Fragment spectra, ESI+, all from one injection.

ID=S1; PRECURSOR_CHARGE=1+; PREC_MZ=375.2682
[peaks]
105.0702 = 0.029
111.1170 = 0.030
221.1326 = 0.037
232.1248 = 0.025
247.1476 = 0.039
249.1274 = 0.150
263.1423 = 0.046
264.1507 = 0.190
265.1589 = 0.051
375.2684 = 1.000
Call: Tentative composition C27H35O+. RT 12.1 min.
Peak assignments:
  105.0702 C8H9+
  111.1170 C8H15+
  221.1326 C17H17+ loss of C10H18O
  232.1248 C18H16+•
  249.1274 C18H17O+ loss of C9H18
  264.1507 C19H20O+•
  265.1589 C19H21O+ loss of C8H14
  375.2684 precursor

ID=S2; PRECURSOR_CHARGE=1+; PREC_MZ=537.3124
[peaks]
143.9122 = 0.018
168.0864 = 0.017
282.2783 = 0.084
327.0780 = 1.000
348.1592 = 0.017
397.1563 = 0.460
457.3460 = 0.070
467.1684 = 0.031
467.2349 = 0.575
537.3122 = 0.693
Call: Ion C33H46O4P+, likely [M+H]+ of C33H45O4P; structure open. Class: Organic phosphoric acids and derivatives. RT 12.3 min.
Peak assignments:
  397.1563 C23H26O4P+ loss of C10H20
  467.2349 C28H36O4P+ loss of C5H10
  537.3122 precursor
Structure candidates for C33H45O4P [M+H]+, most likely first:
  tris[4-(2-methylbutan-2-yl)phenyl] phosphate, CCC(C)(C)c1ccc(OP(=O)(Oc2ccc(C(C)(C)CC)cc2)Oc2ccc(C(C)(C)CC)cc2)cc1, p=0.49
  tris[2-(2-methylbutan-2-yl)phenyl] phosphate, CCC(C)(C)c1ccccc1OP(=O)(Oc1ccccc1C(C)(C)CC)Oc1ccccc1C(C)(C)CC, p=0.03
  tris(4-pentan-3-ylphenyl) phosphate, CCC(CC)c1ccc(OP(=O)(Oc2ccc(C(CC)CC)cc2)Oc2ccc(C(CC)CC)cc2)cc1, p=0.03
  none of these, p=0.45

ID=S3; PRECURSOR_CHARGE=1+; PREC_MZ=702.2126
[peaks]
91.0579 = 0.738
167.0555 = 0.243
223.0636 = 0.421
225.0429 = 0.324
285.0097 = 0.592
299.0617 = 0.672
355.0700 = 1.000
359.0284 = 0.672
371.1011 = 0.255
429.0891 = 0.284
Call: Likely siloxane background ion. RT 11.9 min.

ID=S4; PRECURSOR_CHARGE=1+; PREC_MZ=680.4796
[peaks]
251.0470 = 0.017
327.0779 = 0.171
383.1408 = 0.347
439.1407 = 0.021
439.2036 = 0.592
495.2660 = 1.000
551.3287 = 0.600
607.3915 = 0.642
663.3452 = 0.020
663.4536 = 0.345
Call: Likely Tris(2,4-di-tert-butylphenyl)phosphate, CC(C)(C)c1ccc(OP(=O)(Oc2ccc(C(C)(C)C)cc2C(C)(C)C)Oc2ccc(C(C)(C)C)cc2C(C)(C)C)c(C(C)(C)C)c1 (C42H63O4P, [M+NH4]+). Class: Organic phosphoric acids and derivatives. RT 12.4 min.
Peak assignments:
  383.1408 C22H24O4P+
  439.2036 C26H32O4P+
  495.2660 C30H40O4P+ loss of C12H27N
  551.3287 C34H48O4P+ loss of C8H19N
  607.3915 C38H56O4P+ loss of C4H11N
  663.4536 C42H64O4P+ loss of NH3
Structure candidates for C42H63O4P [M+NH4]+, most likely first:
  Tris(2,4-di-tert-butylphenyl)phosphate, CC(C)(C)c1ccc(OP(=O)(Oc2ccc(C(C)(C)C)cc2C(C)(C)C)Oc2ccc(C(C)(C)C)cc2C(C)(C)C)c(C(C)(C)C)c1, p=0.84
  none of these, p=0.16

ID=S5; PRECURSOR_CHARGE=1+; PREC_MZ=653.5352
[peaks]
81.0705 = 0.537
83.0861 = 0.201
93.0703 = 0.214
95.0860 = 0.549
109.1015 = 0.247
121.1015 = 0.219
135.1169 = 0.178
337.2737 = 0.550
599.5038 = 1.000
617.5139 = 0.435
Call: Tentative composition C39H73O7+. RT 11.9 min.
Peak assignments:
  81.0705 C6H9+
  83.0861 C6H11+
  93.0703 C7H9+
  95.0860 C7H11+
  109.1015 C8H13+
  135.1169 C10H15+
  337.2737 C21H37O3+
  599.5038 C39H67O4+ loss of 3 H2O
  617.5139 C39H69O5+ loss of 2 H2O

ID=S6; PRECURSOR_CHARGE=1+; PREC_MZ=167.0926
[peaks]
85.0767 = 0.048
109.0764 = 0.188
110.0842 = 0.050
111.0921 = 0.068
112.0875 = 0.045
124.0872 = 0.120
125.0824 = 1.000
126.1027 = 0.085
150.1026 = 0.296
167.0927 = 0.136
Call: Ion C7H11N4O+, likely [M+H]+ of C7H10N4O; structure open. Class: Organonitrogen compounds. RT 12.0 min.
Peak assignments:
  85.0767 C4H9N2+ loss of C3H2N2O
  109.0764 C6H9N2+ loss of CH2N2O
  111.0921 C6H11N2+ loss of CN2O
  112.0875 C5H10N3+ loss of C2HNO
  124.0872 C6H10N3+ loss of HNCO
  125.0824 C5H9N4+ loss of C2H2O
  167.0927 precursor
Structure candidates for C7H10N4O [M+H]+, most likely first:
  CC(=O)Nc1nc(C)nc(C)n1 (in silico), p=0.09
  CC(=O)Nc1nnc(C)c(C)n1 (in silico), p=0.05
  N-(4-amino-2-methylpyrimidin-5-yl)acetamide, CC(=O)Nc1cnc(C)nc1N, p=0.04
  none of these, p=0.82

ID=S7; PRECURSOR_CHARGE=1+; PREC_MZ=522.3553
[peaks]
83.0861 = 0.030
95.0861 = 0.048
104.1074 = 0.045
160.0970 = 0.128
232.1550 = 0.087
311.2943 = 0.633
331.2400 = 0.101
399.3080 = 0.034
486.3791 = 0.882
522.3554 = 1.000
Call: Losses from the precursor: HCl to 486.3791. Low-mass fragments fit 160.0970 C7H14NO3+, 104.1074 C5H14NO+, 95.0861 C7H11+. RT 11.9 min.

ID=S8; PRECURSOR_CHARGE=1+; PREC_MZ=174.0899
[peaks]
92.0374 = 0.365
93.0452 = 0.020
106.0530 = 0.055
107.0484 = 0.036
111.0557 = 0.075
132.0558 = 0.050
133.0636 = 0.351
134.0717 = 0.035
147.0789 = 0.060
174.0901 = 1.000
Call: Losses from the precursor: HCN to 147.0789. Low-mass fragments fit 134.0717 C7H8N3+, 132.0558 C7H6N3+. RT 12.2 min.

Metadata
Source given for the study: environmental samples
MS platform: Q Exactive
Preparation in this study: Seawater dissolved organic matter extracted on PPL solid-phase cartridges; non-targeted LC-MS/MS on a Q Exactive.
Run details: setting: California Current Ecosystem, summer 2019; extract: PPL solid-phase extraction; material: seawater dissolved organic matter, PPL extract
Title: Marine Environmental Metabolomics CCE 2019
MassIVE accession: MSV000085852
